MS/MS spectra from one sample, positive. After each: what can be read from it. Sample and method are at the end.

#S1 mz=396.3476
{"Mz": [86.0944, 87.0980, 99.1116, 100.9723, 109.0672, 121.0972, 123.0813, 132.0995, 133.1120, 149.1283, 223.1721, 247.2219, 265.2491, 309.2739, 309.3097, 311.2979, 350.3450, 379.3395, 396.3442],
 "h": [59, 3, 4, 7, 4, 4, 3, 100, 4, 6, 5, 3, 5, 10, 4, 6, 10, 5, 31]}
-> The ion is C24H46NO3+. A better scan would help confirm this. Some main peaks are unassigned, so the spectrum may be mixed. Elutes at 458 s.

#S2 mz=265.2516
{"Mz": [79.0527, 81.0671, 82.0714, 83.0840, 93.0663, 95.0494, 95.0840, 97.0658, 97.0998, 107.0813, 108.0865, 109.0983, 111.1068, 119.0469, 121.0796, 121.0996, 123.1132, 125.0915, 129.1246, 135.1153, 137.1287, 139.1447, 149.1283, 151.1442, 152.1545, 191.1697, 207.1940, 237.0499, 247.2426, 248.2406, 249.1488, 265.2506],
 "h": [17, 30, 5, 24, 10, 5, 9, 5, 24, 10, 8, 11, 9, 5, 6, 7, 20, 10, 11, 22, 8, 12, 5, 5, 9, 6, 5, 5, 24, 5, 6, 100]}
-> The ion is C18H33O+. A better scan would help confirm this. Some main peaks are unassigned, so the spectrum may be mixed. Elutes at 460 s.

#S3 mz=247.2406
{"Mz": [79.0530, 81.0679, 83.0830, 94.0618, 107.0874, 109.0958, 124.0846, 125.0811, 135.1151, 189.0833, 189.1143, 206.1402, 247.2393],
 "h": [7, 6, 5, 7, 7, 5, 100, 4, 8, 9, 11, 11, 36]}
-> Tentative composition C18H31+. A better scan would help confirm this. Some main peaks are unassigned, so the spectrum may be mixed. Elutes at 461 s.

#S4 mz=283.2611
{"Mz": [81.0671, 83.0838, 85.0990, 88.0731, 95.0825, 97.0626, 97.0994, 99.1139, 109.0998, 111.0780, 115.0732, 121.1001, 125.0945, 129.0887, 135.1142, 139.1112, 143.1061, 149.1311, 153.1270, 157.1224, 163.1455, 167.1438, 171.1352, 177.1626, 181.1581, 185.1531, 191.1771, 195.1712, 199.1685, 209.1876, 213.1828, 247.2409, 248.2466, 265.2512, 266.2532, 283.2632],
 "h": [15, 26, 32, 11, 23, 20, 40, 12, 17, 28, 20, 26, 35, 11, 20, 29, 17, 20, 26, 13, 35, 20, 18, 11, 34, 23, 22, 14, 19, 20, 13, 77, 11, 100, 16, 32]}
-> Losses from the precursor: H2O to 265.2512. The ion is C18H35O2+. A better scan would help confirm this. Elutes at 462 s.

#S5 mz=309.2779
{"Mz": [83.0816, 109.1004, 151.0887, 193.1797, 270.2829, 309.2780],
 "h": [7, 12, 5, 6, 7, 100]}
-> Tentative composition C20H37O2+. Elutes at 463 s.

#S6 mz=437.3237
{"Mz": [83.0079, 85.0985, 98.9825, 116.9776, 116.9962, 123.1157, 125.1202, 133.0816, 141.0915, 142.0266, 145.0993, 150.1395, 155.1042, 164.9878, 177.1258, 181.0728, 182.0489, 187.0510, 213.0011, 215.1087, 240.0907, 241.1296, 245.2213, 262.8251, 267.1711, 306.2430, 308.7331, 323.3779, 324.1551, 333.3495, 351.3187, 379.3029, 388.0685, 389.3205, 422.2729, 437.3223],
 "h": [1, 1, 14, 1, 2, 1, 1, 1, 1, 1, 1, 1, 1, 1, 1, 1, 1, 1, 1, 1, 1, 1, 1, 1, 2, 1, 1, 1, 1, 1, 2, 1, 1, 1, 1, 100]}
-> Tentative composition C24H46NaO5+. This ion alone may not settle the call. Elutes at 464 s.

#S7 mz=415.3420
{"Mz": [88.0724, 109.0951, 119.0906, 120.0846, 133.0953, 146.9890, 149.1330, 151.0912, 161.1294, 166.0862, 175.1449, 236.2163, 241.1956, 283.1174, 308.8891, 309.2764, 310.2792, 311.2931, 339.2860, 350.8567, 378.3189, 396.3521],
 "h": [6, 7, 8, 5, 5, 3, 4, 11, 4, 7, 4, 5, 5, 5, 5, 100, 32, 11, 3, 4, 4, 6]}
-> Peaks explained: 311.2931 C20H39O2+, 309.2764 C20H37O2+, 149.1330 C11H17+. Tentatively 2-[2-(2-hydroxyethoxy)ethoxy]ethyl (Z)-octadec-9-enoate, CCCCCCCCC=CCCCCCCCC(=O)OCCOCCOCCO or a related isomer (C24H46O5, [M+H]+). Likely class: Fatty Acyls. Elutes at 465 s.
Structure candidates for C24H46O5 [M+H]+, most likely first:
- 2-[2-(2-hydroxyethoxy)ethoxy]ethyl (Z)-octadec-9-enoate, CCCCCCCCC=CCCCCCCCC(=O)OCCOCCOCCO 0.56
- not listed 0.44

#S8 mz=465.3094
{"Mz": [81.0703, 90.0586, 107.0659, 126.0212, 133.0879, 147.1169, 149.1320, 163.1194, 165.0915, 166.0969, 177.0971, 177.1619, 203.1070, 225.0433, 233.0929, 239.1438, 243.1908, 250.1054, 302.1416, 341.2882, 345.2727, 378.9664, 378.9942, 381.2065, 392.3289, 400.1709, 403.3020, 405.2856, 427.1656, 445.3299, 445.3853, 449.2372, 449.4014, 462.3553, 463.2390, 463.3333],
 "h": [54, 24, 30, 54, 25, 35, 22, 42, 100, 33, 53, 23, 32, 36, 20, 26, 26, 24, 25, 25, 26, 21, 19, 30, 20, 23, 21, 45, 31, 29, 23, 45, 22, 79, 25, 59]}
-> Losses from the precursor: C2H4O2 to 405.2856. Low-mass fragments fit 165.0915 C10H13O2+, 149.1320 C11H17+, 147.1169 C11H15+, 81.0703 C6H9+. No formula scored well. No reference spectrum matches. Elutes at 465 s.

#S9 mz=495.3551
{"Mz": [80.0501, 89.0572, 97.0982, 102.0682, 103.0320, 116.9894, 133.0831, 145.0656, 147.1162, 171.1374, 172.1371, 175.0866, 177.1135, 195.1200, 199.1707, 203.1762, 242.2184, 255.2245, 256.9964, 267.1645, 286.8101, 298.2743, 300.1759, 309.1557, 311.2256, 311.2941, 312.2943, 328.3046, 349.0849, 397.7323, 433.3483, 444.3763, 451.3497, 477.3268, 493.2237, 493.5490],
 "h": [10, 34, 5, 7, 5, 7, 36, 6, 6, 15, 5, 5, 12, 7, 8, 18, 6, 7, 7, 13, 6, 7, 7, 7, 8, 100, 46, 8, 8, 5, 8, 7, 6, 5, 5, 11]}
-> Tentative composition C24H52N2O6P+. A better scan would help confirm this. Elutes at 472 s.

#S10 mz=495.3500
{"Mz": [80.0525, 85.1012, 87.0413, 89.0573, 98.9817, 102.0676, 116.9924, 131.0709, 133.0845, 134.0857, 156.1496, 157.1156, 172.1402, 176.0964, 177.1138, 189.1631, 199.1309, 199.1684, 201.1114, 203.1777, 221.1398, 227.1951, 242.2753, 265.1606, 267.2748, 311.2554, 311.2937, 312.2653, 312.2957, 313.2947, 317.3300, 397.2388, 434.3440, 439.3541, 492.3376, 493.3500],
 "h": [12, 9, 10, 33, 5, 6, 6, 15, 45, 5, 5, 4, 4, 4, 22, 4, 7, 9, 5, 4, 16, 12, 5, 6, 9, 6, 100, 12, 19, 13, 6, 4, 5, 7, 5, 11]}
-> Tentative composition C32H47O4+. A better scan would help confirm this. Elutes at 473 s.

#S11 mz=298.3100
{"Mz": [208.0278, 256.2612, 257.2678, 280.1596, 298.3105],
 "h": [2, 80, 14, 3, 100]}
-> The ion is C19H40NO+. A better scan would help confirm this. Elutes at 473 s.

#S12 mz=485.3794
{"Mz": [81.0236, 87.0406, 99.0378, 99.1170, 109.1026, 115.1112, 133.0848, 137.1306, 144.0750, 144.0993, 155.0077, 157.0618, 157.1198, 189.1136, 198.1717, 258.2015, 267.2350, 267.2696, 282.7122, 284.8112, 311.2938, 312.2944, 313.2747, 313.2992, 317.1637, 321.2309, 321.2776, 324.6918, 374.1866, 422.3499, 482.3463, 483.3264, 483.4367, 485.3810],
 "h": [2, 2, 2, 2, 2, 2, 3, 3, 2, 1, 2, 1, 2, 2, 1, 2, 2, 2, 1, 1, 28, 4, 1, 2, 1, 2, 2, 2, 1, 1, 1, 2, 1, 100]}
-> Ion C26H54NaO6+, likely [M+Na]+ of C26H54O6; structure open. This ion alone may not settle the call. Elutes at 474 s.

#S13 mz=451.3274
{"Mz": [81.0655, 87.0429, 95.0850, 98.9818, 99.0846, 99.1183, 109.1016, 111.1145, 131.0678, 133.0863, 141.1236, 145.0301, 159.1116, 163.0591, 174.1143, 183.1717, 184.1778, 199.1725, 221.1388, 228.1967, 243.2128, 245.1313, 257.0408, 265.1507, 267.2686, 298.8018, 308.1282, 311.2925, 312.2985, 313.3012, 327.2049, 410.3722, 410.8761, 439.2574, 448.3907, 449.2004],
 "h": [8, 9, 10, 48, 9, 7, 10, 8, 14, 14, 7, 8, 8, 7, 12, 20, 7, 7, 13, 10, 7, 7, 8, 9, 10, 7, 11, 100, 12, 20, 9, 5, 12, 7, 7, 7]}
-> Low-mass fragments fit 133.0863 C6H13O3+, 109.1016 C8H13+, 95.0850 C7H11+, 87.0429 C4H7O2+. No formula scored well. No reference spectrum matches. Elutes at 476 s.

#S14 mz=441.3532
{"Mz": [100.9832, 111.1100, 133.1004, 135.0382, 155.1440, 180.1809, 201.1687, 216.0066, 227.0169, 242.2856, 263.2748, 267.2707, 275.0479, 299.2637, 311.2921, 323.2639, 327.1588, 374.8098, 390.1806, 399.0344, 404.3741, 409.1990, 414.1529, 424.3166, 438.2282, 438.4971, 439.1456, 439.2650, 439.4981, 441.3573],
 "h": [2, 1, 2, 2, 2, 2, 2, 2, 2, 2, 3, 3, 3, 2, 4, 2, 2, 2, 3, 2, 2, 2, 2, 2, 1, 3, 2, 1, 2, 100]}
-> Tentative composition C24H50NaO5+. This ion alone may not settle the call. Elutes at 476 s.

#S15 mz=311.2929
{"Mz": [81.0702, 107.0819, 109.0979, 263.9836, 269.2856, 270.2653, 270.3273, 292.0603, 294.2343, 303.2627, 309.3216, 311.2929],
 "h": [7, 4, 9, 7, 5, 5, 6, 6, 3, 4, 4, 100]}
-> Tentative composition C20H39O2+. A better scan would help confirm this. Elutes at 480 s.

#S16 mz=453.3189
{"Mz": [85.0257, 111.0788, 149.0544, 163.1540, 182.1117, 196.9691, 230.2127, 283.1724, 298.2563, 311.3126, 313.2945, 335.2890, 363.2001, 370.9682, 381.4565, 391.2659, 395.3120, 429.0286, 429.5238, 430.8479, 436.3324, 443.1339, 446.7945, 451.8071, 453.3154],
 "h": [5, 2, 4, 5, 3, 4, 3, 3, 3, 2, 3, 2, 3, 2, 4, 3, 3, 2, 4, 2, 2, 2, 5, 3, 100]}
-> Tentative composition C24H46NaO6+. A better scan would help confirm this. Elutes at 481 s.

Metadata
Organism: Homo sapiens
MS platform: maXis
Study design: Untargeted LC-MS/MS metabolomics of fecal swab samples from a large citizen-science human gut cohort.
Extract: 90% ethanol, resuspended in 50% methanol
Material: feces
Clinical group: unhealthy (not otherwise specified)
Study: AmericanGut3K dataset
Tags: Fecal
MassIVE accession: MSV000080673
